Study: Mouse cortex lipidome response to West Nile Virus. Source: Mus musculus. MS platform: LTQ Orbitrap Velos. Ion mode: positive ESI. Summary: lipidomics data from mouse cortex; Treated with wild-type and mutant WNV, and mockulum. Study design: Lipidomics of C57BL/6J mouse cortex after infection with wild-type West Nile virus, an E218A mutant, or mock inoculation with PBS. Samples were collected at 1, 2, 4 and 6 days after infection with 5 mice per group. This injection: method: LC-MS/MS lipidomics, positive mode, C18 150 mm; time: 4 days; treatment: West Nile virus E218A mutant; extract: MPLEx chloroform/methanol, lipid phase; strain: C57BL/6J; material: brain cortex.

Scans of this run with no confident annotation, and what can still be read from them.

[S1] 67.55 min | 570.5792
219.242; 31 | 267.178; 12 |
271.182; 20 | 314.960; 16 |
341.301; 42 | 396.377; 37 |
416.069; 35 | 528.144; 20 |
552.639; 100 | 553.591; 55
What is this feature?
Best ion formula, uncertain: C36H76NO3+. This scan alone may not settle the call.

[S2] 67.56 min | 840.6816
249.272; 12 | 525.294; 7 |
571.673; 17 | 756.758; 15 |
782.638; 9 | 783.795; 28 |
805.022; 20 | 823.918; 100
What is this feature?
Best ion formula, uncertain: C49H95NO7P+.

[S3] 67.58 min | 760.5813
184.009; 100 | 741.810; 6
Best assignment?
Best ion formula, uncertain: C42H83NO8P+. This scan alone may not settle the call.

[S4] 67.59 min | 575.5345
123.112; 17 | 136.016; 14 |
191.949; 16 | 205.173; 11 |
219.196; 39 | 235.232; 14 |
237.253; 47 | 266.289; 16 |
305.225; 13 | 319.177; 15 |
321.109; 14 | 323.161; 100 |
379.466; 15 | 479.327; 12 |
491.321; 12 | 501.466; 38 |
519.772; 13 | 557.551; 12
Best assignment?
Best ion formula, uncertain: C36H72NaO3+. Another ion of the same compound would help confirm this.

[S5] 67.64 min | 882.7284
95.085; 11 C7H11+ | 109.101; 7 C8H13+ |
123.117; 4 C9H15+ | 135.117; 4 C10H15+ |
149.132; 8 C11H17+ | 184.072; 9 |
197.080; 100 C10H13O4+ | 278.939; 6 |
340.003; 7 | 341.272; 7 |
479.481; 6 C32H63O2+ | 795.490; 7 |
864.845; 7
Best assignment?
[M+NH4]+ of C59H92O4; best candidate, uncertain: Ubiquinol, COc1c(O)c(C)c(CC=C(C)CCC=C(C)CCC=C(C)CCC=C(C)CCC=C(C)CCC=C(C)CCC=C(C)CCC=C(C)CCC=C(C)CCC=C(C)C)c(O)c1OC.
Ranked candidates for C59H92O4 [M+NH4]+: Ubiquinol, COc1c(O)c(C)c(CC=C(C)CCC=C(C)CCC=C(C)CCC=C(C)CCC=C(C)CCC=C(C)CCC=C(C)CCC=C(C)CCC=C(C)CCC=C(C)C)c(O)c1OC (0.70) | not listed (0.30)

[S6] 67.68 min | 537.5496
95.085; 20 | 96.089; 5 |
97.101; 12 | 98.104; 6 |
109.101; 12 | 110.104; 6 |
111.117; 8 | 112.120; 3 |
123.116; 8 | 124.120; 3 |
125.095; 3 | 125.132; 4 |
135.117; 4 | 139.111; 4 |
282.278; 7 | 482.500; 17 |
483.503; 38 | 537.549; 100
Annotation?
Fragments with one fitting formula: 139.111 C9H15O+, 135.117 C10H15+, 125.132 C9H17+, 123.116 C9H15+, 111.117 C8H15+, 109.101 C8H13+, 97.101 C7H13+, 95.085 C7H11+. No confident formula. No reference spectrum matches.

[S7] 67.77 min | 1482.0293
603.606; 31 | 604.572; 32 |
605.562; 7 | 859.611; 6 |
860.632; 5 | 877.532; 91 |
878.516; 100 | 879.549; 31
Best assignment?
Best ion formula, uncertain: C81H150NaO17P2+. What was isolated is the M+2 isotope of that ion.

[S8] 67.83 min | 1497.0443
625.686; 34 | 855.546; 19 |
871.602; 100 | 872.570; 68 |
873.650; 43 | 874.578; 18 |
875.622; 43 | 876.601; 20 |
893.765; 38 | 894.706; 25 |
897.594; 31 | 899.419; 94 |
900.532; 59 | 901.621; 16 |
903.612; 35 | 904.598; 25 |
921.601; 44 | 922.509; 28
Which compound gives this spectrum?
Best ion formula, uncertain: C81H153NNaO17P2+. Another ion of the same compound would help confirm this. Some main peaks are unassigned, so the spectrum may be mixed.

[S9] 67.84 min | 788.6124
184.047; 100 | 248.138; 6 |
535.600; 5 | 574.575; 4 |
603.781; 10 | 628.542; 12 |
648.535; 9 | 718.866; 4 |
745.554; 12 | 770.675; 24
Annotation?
Best ion formula, uncertain: C44H87NO8P+.

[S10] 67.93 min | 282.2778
95.085; 12 C7H11+ | 97.101; 17 C7H13+ |
100.076; 8 C5H10NO+ | 109.101; 10 C8H13+ |
111.080; 6 C7H11O+ | 111.117; 12 C8H15+ |
114.091; 13 C6H12NO+ | 121.101; 9 C9H13+ |
123.117; 6 C9H15+ | 125.096; 6 C8H13O+ |
128.107; 11 C7H14NO+ | 135.117; 14 C10H15+ |
142.122; 7 C8H16NO+ | 149.132; 12 C11H17+ |
163.148; 8 | 247.241; 39 C18H31+ |
265.252; 33 C18H33O+ | 282.279; 100 precursor
What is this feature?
A weak lead: FA 18:1 amide, C18H35NO, [M+H]+.

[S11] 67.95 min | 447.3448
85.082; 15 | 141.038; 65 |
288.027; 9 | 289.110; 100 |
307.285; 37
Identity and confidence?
Best ion formula, uncertain: C28H47O4+. This scan alone may not settle the call. Some main peaks are unassigned, so the spectrum may be mixed.

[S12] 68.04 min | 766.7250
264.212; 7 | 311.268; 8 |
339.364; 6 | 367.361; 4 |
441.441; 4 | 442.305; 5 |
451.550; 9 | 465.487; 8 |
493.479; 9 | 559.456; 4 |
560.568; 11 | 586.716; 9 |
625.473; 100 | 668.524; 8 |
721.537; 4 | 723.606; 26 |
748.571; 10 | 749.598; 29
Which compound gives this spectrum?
Best ion formula, uncertain: C48H96NO5+. Some main peaks are unassigned, so the spectrum may be mixed.

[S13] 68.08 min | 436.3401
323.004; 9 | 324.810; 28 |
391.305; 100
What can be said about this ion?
Best ion formula, uncertain: C26H46NO4+. This scan alone may not settle the call.

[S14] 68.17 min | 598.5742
95.085; 16 C7H11+ | 104.026; 12 |
115.075; 100 C6H11O2+ | 128.932; 12 |
129.091; 96 C7H13O2+ | 250.763; 13 |
312.263; 26 | 351.759; 15 |
408.255; 11 | 480.429; 11 |
507.514; 50 C34H67O2+ | 521.528; 49 C35H69O2+ |
545.434; 12 | 569.450; 12
Annotation?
Best ion formula, uncertain: C37H76NO4+.

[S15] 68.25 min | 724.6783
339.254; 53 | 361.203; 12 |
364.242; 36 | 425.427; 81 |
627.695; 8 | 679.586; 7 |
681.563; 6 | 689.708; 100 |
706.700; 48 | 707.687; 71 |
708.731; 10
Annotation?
Ion formula C45H90NO5+; adduct and structure open. This scan alone may not settle the call. Some main peaks are unassigned, so the spectrum may be mixed.

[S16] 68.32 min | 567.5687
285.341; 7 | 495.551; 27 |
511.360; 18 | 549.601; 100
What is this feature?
Best ion formula, uncertain: C37H75O3+. This scan alone may not settle the call.

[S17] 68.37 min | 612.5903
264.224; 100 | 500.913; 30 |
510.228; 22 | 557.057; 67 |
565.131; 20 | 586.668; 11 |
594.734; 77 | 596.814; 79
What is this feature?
Likely formula C38H74O4 ([M+NH4]+, ion C38H78NO4+).

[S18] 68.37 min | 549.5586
95.085; 17 C7H11+ | 97.101; 17 C7H13+ |
109.101; 14 C8H13+ | 111.117; 9 C8H15+ |
121.101; 4 C9H13+ | 123.117; 8 C9H15+ |
125.132; 4 C9H17+ | 135.117; 5 C10H15+ |
137.132; 6 C10H17+ | 139.111; 5 C9H15O+ |
149.132; 5 C11H17+ | 153.127; 4 C10H17O+ |
167.143; 4 C11H19O+ | 264.268; 14 |
265.271; 11 | 475.486; 4 C33H63O+ |
495.513; 44 C33H67O2+ | 549.560; 100 precursor
Identity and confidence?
Best ion formula, uncertain: C37H73O2+. Another ion of the same compound would help confirm this.

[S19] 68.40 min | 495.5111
95.085; 22 C7H11+ | 97.101; 24 C7H13+ |
103.075; 29 C5H11O2+ | 109.101; 16 C8H13+ |
111.117; 12 C8H15+ | 117.091; 13 C6H13O2+ |
121.101; 17 C9H13+ | 125.096; 14 C8H13O+ |
135.117; 16 C10H15+ | 139.112; 17 C9H15O+ |
149.132; 16 C11H17+ | 153.127; 14 C10H17O+ |
163.148; 10 C12H19+ | 167.143; 10 C11H19O+ |
327.078; 10 | 383.140; 54 |
439.203; 100 | 495.513; 27 precursor
What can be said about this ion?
Best ion formula, uncertain: C33H67O2+.

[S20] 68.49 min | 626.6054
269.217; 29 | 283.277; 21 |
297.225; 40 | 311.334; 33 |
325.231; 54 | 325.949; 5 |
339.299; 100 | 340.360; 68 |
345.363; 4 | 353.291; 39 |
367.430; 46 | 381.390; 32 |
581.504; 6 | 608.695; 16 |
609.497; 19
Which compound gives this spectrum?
Best ion formula, uncertain: C39H80NO4+. Some main peaks are unassigned, so the spectrum may be mixed.

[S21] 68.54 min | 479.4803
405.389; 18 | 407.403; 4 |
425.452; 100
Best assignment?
Best ion formula, uncertain: C32H63O2+. This scan alone may not settle the call.

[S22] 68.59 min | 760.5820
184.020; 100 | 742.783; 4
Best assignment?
Ion formula C42H83NO8P+; adduct and structure open. This scan alone may not settle the call. Some main peaks are unassigned, so the spectrum may be mixed.

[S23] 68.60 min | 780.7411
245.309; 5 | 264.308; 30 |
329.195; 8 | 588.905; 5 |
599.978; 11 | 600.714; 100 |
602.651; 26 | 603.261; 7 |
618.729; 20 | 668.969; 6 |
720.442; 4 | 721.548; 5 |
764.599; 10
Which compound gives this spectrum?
Best ion formula, uncertain: C49H98NO5+.

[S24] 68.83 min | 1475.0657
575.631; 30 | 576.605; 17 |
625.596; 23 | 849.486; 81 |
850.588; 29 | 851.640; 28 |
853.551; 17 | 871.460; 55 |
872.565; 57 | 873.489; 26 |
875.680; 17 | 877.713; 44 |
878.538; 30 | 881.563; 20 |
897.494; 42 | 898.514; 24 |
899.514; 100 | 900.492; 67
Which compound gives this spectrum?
Best ion formula, uncertain: C81H154NO17P2+. This scan alone may not settle the call. Some main peaks are unassigned, so the spectrum may be mixed.

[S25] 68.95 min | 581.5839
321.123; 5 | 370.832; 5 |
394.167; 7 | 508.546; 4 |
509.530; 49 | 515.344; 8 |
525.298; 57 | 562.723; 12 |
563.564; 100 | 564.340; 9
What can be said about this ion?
Best ion formula, uncertain: C38H77O3+. This scan alone may not settle the call.
